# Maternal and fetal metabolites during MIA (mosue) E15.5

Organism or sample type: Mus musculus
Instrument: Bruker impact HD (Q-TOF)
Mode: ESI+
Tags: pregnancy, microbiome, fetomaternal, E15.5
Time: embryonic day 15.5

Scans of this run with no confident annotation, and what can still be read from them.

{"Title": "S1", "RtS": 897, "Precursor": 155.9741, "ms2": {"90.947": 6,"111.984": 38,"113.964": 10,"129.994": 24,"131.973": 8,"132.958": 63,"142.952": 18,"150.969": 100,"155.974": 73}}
Reads as inorganic or metal-containing ion.

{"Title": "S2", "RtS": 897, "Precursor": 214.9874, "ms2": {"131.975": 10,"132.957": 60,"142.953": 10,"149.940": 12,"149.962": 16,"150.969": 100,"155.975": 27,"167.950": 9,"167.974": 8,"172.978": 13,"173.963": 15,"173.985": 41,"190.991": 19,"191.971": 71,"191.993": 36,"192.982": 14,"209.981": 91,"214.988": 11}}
Reads as inorganic or metal-containing ion.

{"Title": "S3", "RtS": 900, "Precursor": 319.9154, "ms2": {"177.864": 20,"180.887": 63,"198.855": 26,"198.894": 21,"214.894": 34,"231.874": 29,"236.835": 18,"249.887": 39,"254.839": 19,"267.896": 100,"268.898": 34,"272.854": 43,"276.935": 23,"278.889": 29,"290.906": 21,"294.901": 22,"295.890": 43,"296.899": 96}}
Reads as inorganic or metal-containing ion.

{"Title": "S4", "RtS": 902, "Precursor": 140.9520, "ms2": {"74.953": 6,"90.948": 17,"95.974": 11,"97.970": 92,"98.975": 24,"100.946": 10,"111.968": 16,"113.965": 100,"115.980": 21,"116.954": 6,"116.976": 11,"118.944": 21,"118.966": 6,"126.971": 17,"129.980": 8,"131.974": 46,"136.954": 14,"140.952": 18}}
Reads as inorganic or metal-containing ion.
